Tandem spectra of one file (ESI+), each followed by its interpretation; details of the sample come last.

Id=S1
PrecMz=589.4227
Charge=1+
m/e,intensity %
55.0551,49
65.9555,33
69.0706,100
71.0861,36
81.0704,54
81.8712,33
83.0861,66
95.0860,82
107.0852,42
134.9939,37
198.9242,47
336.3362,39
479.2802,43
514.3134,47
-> Likely formula C32H63O8P ([M+H-H2O]+, ion C32H62O7P+). This scan alone may not settle the call. Confidence 0.77. tR 1175 s.

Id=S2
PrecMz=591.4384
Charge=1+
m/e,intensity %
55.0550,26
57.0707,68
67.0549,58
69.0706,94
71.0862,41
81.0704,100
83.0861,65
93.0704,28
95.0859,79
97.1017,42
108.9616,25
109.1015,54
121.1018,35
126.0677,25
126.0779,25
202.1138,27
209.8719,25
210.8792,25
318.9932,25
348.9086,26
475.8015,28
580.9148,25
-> By mass alone: 95.0859 C7H11+, 83.0861 C6H11+, 81.0704 C6H9+, 69.0706 C5H9+, 67.0549 C5H7+. tR 1175 s.

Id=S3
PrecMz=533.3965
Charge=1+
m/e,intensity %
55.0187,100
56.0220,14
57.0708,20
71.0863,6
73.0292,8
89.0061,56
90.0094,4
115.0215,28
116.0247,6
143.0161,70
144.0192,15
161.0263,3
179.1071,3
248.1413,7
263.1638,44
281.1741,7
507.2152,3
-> By mass alone: 73.0292 C3H5O2+, 71.0863 C5H11+. tR 1177 s.

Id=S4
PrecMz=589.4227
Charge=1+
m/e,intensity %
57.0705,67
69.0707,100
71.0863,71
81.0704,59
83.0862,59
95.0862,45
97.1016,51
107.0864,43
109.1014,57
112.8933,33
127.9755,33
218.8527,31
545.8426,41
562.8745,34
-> Likely CCCCCCCCCCCCCC(=O)OCC(COP(=O)(O)OC)OC(=O)CCCCCCCCCCCCC or a close isomer (C32H63O8P, [M+H-H2O]+). This scan alone may not settle the call. Confidence 0.76. tR 1206 s.
Possible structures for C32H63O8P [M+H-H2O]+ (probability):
  0.20 CCCCCCCCCCCCCC(=O)OCC(COP(=O)(O)OC)OC(=O)CCCCCCCCCCCCC
  0.80 none of these

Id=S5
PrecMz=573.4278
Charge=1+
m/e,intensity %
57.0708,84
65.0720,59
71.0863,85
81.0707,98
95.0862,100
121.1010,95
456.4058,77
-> Likely formula C37H58O3 ([M+Na]+, ion C37H58NaO3+). This scan alone may not settle the call. Confidence 0.77. tR 1209 s.

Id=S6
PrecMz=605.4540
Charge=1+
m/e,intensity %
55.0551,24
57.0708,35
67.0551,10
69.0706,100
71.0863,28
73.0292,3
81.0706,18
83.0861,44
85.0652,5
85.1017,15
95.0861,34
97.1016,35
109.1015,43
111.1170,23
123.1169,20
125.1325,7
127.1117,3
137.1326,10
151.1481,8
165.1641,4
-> By mass alone: 109.1015 C8H13+, 97.1016 C7H13+, 95.0861 C7H11+, 83.0861 C6H11+, 69.0706 C5H9+. Ranked ion formulas (unconfirmed): C33H66O7P+, score 0.50. Top candidate: [M+H]+ of C33H65O7P. tR 1209 s.

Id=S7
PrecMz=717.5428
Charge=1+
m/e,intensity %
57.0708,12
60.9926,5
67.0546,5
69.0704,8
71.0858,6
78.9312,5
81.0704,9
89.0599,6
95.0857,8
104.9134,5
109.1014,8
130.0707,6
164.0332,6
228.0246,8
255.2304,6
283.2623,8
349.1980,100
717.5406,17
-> Best ion formula, uncertain: C45H74NaO5+. tR 1234 s.

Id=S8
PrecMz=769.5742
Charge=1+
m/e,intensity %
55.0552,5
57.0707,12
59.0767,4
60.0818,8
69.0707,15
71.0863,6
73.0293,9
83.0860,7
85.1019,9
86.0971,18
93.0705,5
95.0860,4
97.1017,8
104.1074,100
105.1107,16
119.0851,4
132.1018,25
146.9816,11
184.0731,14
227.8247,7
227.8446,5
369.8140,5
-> By mass alone: 104.1074 C5H14NO+, 97.1017 C7H13+, 86.0971 C5H12N+, 85.1019 C6H13+, 83.0860 C6H11+. Possible markers: 104.1074 (choline). tR 1235 s.

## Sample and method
Source: Homo sapiens
Mass spectrometer: Q Exactive Plus
Extract: MTBE/methanol
Material: blood plasma
Data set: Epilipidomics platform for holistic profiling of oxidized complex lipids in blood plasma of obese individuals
